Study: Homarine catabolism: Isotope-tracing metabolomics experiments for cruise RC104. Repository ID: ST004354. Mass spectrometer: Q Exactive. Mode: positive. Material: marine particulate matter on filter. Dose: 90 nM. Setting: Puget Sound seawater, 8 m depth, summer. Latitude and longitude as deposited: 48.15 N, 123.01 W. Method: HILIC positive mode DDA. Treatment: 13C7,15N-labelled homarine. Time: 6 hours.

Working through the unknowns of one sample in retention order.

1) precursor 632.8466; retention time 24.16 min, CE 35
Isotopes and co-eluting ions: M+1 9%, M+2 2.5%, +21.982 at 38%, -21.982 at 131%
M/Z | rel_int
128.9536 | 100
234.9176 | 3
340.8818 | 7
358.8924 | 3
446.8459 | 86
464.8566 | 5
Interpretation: Reads as inorganic or metal-containing ion.

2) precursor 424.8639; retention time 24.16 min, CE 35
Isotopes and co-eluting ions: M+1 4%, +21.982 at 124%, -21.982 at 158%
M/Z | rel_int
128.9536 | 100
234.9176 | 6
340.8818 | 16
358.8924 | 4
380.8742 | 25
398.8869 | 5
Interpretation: Reads as inorganic or metal-containing ion.

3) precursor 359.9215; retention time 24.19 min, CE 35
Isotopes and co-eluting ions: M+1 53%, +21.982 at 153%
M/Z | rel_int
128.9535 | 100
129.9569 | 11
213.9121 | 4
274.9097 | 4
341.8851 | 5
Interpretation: Reads as inorganic or metal-containing ion.

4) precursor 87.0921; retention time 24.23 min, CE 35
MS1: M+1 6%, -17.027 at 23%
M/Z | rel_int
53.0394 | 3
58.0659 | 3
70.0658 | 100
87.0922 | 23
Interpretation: Ion C4H11N2+, likely [M+H]+ of C4H10N2; structure open.
Peak assignments: 87.0922: C4H11N2+ precursor; 70.0658: C4H8N+
Possible structures for C4H10N2 [M+H]+ (probability): 2-methylprop-1-ene-1,1-diamine, CC(C)=C(N)N (0.11); 1-imino-2-methylpropan-2-amine, CC(C)(N)C=N (0.04); but-3-ene-1,1-diamine, C=CCC(N)N (0.04); 2-(methylideneamino)propan-2-amine, C=NC(C)(C)N (0.04); pyrrolidin-3-amine, NC1CCNC1 (0.03); other (0.74)

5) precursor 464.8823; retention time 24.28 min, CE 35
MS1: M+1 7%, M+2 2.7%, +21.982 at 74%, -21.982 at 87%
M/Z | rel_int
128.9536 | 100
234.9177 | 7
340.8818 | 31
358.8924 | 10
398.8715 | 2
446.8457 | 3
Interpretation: Reads as inorganic or metal-containing ion.

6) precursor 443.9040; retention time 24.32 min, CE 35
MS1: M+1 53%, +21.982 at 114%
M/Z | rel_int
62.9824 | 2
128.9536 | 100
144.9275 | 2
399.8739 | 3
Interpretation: Reads as inorganic or metal-containing ion.

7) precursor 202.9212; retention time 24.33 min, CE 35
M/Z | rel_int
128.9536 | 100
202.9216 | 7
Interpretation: Reads as inorganic or metal-containing ion. This scan alone may not settle the call.

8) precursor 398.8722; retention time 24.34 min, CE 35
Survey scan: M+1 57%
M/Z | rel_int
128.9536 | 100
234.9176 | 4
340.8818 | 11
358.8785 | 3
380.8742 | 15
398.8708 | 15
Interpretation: Reads as inorganic or metal-containing ion.

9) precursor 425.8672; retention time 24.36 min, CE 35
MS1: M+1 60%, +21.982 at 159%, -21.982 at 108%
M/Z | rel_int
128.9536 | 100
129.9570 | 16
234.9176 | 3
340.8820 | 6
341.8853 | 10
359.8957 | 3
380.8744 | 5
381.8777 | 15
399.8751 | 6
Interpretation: Reads as inorganic or metal-containing ion.

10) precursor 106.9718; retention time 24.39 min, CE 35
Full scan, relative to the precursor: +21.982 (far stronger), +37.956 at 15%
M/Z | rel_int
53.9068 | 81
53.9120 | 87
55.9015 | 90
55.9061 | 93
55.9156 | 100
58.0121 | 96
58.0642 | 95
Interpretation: Reads as inorganic or metal-containing ion.

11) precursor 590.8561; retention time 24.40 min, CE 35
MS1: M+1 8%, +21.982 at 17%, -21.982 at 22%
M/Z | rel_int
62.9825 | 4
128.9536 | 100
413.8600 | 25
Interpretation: Reads as inorganic or metal-containing ion.

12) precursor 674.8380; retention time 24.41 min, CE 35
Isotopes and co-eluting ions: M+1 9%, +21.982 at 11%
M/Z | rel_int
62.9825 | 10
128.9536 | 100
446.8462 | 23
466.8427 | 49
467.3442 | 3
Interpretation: Reads as inorganic or metal-containing ion.

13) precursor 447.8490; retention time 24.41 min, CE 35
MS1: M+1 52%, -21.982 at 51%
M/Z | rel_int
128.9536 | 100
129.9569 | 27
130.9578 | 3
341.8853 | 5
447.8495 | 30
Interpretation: Reads as inorganic or metal-containing ion.

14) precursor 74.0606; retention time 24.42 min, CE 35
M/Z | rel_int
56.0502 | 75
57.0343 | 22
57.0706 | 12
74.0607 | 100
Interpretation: Ion formula probably C3H8NO+. The spectrum may be mixed.
Peak assignments: 74.0607: C3H8NO+ precursor; 57.0343: C3H5O+; 56.0502: C3H6N+
Possible structures for C3H7NO [M+H]+ (probability): 2-aminoprop-2-en-1-ol, C=C(N)CO (0.15); N-Methylacetamide, CNC(C)=O (0.11); Propanamide, CCC(N)=O (0.09); 3-aminoprop-2-en-1-ol, NC=CCO (0.08); Aminoacetone, CC(=O)CN (0.07); other (0.50)

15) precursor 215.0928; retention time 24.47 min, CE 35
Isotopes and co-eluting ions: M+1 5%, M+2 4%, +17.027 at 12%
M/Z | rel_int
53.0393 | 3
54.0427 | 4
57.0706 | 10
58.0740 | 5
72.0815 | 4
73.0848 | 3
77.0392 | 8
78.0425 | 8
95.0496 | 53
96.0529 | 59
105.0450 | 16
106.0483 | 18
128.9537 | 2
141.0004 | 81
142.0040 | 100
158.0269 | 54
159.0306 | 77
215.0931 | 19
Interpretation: Losses from the precursor: C4H8 to 159.0306. By mass alone: 105.0450 C6H5N2+, 95.0496 C6H7O+, 77.0392 C6H5+.
